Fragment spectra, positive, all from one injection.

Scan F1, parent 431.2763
strong (>30%): 431.2772 [C24H40NaO5+ precursor]
medium (5-30%): 412.2850 337.2535 [C24H33O+] 76.0397 319.2416 338.2554 209.1327 [C16H17+] 158.0810 199.1485 [C15H19+] 413.2891 213.1637 [C16H21+] 227.1435 [C16H19O+]
weak (<5%): 227.1796 [C17H23+] 320.2462 107.0857 [C8H11+] 159.1169 [C12H15+] 95.0856 [C7H11+] 147.1172 [C11H15+]
Assignment: Ion formula probably C24H40NaO5+. (p = 0.75). Elutes at 4.4 min.

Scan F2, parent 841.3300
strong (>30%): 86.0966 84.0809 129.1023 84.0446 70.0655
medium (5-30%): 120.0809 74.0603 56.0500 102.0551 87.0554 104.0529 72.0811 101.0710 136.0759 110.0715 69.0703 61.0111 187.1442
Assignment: Small ions: 136.0759 C8H10NO+, 120.0809 C8H10N+, 110.0715 C5H8N3+, 102.0551 C4H8NO2+, 101.0710 C4H9N2O+, 87.0554 C3H7N2O+, 86.0966 C5H12N+, 84.0809 C5H10N+, 84.0446 C4H6NO+, 74.0603 C3H8NO+, 72.0811 C4H10N+, 70.0655 C4H8N+, 69.0703 C5H9+, 56.0500 C3H6N+. Possible markers: 120.0809 (phenylalanine immonium), 86.0966 (leucine or isoleucine immonium), 84.0809 (lysine or pipecolate immonium). Formula: undetermined. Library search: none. Elutes at 4.4 min.

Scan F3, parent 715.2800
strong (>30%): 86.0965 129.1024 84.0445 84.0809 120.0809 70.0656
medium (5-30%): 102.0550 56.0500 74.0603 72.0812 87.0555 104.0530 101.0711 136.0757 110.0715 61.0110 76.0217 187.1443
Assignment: Small ions: 136.0757 C8H10NO+, 120.0809 C8H10N+, 110.0715 C5H8N3+, 102.0550 C4H8NO2+, 101.0711 C4H9N2O+, 87.0555 C3H7N2O+, 86.0965 C5H12N+, 84.0809 C5H10N+, 84.0445 C4H6NO+, 74.0603 C3H8NO+, 72.0812 C4H10N+, 70.0656 C4H8N+, 56.0500 C3H6N+. Possible markers: 120.0809 (phenylalanine immonium), 86.0965 (leucine or isoleucine immonium), 84.0809 (lysine or pipecolate immonium). Ranked ion formulas (unconfirmed): C38H43N4O8S+ 0.10. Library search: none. Elutes at 4.4 min.

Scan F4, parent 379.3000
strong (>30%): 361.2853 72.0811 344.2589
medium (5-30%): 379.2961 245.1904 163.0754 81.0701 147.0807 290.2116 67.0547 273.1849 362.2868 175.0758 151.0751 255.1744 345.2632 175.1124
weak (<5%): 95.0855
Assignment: Small ions: 81.0701 C6H9+, 72.0811 C4H10N+, 67.0547 C5H7+. Formula: undetermined. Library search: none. Elutes at 4.5 min.

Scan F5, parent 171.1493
strong (>30%): 171.1494 [C9H19N2O+ precursor] 89.0711 [C3H9N2O+] 72.0447 [C3H6NO+]
medium (5-30%): 83.0856 [C6H11+] 148.9773 130.9663 55.0547 [C4H7+]
weak (<5%): 92.0498 [C6H6N+]
Assignment: Likely formula C9H18N2O ([M+H]+, ion C9H19N2O+). (p = 0.89). Elutes at 4.4 min.
Ranked candidates for C9H18N2O [M+H]+: 3-Cyclohexyl-1,1-dimethylurea, CN(C)C(=O)NC1CCCCC1, p=0.28 | something else, p=0.72

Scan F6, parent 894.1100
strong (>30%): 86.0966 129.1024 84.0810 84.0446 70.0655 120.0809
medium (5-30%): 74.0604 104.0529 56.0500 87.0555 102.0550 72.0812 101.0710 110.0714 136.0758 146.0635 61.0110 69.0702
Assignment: Small ions: 136.0758 C8H10NO+, 120.0809 C8H10N+, 110.0714 C5H8N3+, 102.0550 C4H8NO2+, 101.0710 C4H9N2O+, 87.0555 C3H7N2O+, 86.0966 C5H12N+, 84.0810 C5H10N+, 84.0446 C4H6NO+, 74.0604 C3H8NO+, 72.0812 C4H10N+, 70.0655 C4H8N+, 69.0702 C5H9+, 56.0500 C3H6N+. Possible markers: 120.0809 (phenylalanine immonium), 86.0966 (leucine or isoleucine immonium), 84.0810 (lysine or pipecolate immonium). Formula: undetermined. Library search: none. Elutes at 4.3 min.

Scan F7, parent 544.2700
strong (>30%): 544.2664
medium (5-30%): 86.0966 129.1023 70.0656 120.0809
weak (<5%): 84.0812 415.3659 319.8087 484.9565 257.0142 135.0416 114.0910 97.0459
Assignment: Small ions: 120.0809 C8H10N+, 86.0966 C5H12N+, 84.0812 C5H10N+, 70.0656 C4H8N+. Possible markers: 120.0809 (phenylalanine immonium), 86.0966 (leucine or isoleucine immonium), 84.0812 (lysine or pipecolate immonium). Formula: undetermined. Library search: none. Elutes at 4.5 min.

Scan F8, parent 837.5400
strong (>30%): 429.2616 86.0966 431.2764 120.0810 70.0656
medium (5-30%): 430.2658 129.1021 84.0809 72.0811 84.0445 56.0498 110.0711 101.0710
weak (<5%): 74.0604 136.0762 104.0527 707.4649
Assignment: Small ions: 120.0810 C8H10N+, 110.0711 C5H8N3+, 101.0710 C4H9N2O+, 86.0966 C5H12N+, 84.0809 C5H10N+, 84.0445 C4H6NO+, 72.0811 C4H10N+, 70.0656 C4H8N+, 56.0498 C3H6N+. Possible markers: 120.0810 (phenylalanine immonium), 86.0966 (leucine or isoleucine immonium), 84.0809 (lysine or pipecolate immonium). Formula: undetermined. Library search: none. Elutes at 4.5 min.

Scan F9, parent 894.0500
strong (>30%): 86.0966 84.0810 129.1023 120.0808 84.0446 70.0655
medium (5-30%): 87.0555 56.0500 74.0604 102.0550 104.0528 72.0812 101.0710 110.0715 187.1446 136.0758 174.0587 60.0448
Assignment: Small ions: 136.0758 C8H10NO+, 120.0808 C8H10N+, 110.0715 C5H8N3+, 102.0550 C4H8NO2+, 101.0710 C4H9N2O+, 87.0555 C3H7N2O+, 86.0966 C5H12N+, 84.0810 C5H10N+, 84.0446 C4H6NO+, 74.0604 C3H8NO+, 72.0812 C4H10N+, 70.0655 C4H8N+, 60.0448 C2H6NO+, 56.0500 C3H6N+. Possible markers: 120.0808 (phenylalanine immonium), 86.0966 (leucine or isoleucine immonium), 84.0810 (lysine or pipecolate immonium). Formula: undetermined. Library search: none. Elutes at 4.4 min.

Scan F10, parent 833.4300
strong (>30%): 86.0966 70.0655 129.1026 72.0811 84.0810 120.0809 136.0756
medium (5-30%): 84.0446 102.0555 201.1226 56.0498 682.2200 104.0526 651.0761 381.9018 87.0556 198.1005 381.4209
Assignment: Small ions: 136.0756 C8H10NO+, 120.0809 C8H10N+, 102.0555 C4H8NO2+, 87.0556 C3H7N2O+, 86.0966 C5H12N+, 84.0810 C5H10N+, 84.0446 C4H6NO+, 72.0811 C4H10N+, 70.0655 C4H8N+, 56.0498 C3H6N+. Possible markers: 136.0756 (tyrosine immonium), 120.0809 (phenylalanine immonium), 86.0966 (leucine or isoleucine immonium). Formula: undetermined. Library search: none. Elutes at 4.4 min.

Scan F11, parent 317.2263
strong (>30%): 317.2277 [C24H29+ precursor] 209.1328 [C16H17+]
medium (5-30%): 299.1993 159.0804 85.0287 263.1786
weak (<5%): 281.1898 190.7755 131.0861 [C10H11+] 81.0693 [C6H9+]
Assignment: Ion formula probably C24H29+. Possibly formed in the source. (p = 0.52). Elutes at 4.6 min.

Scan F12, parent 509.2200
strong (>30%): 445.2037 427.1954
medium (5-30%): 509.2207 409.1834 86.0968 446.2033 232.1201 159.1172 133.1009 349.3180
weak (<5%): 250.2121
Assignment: Losses from the precursor: CH2O2 + H2O to 445.2037. Small ions: 159.1172 C12H15+, 133.1009 C10H13+, 86.0968 C5H12N+. Formula: undetermined. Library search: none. Elutes at 4.6 min.

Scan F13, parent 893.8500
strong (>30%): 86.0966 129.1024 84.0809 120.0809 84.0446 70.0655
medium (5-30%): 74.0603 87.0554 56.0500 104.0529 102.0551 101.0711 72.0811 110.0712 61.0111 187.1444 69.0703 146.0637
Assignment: Small ions: 120.0809 C8H10N+, 110.0712 C5H8N3+, 102.0551 C4H8NO2+, 101.0711 C4H9N2O+, 87.0554 C3H7N2O+, 86.0966 C5H12N+, 84.0809 C5H10N+, 84.0446 C4H6NO+, 74.0603 C3H8NO+, 72.0811 C4H10N+, 70.0655 C4H8N+, 69.0703 C5H9+, 56.0500 C3H6N+. Possible markers: 120.0809 (phenylalanine immonium), 86.0966 (leucine or isoleucine immonium), 84.0809 (lysine or pipecolate immonium). Formula: undetermined. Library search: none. Elutes at 4.4 min.

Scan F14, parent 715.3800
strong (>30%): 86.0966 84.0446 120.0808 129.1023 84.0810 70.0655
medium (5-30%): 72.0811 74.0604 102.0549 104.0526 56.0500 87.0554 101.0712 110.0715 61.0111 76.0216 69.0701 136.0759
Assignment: Small ions: 136.0759 C8H10NO+, 120.0808 C8H10N+, 110.0715 C5H8N3+, 102.0549 C4H8NO2+, 101.0712 C4H9N2O+, 87.0554 C3H7N2O+, 86.0966 C5H12N+, 84.0810 C5H10N+, 84.0446 C4H6NO+, 74.0604 C3H8NO+, 72.0811 C4H10N+, 70.0655 C4H8N+, 69.0701 C5H9+, 56.0500 C3H6N+. Possible markers: 120.0808 (phenylalanine immonium), 110.0715 (histidine immonium), 86.0966 (leucine or isoleucine immonium). Formula: undetermined. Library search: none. Elutes at 4.4 min.

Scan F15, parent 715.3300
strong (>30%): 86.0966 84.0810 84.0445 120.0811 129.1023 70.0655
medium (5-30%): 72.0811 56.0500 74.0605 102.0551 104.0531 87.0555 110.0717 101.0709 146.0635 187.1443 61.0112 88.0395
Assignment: Small ions: 120.0811 C8H10N+, 110.0717 C5H8N3+, 102.0551 C4H8NO2+, 101.0709 C4H9N2O+, 88.0395 C3H6NO2+, 87.0555 C3H7N2O+, 86.0966 C5H12N+, 84.0810 C5H10N+, 84.0445 C4H6NO+, 74.0605 C3H8NO+, 72.0811 C4H10N+, 70.0655 C4H8N+, 56.0500 C3H6N+. Possible markers: 120.0811 (phenylalanine immonium), 86.0966 (leucine or isoleucine immonium), 84.0810 (lysine or pipecolate immonium). Formula: undetermined. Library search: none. Elutes at 4.5 min.

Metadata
Species: Mus musculus
Mass spectrometer: Q Exactive
Preparation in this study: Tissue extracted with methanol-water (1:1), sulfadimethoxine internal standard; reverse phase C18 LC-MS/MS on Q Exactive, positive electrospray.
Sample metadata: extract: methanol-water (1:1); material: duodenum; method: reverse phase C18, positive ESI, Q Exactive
Project: ABX 3D Mouse Plates 1-16
Tags: 3DMouse
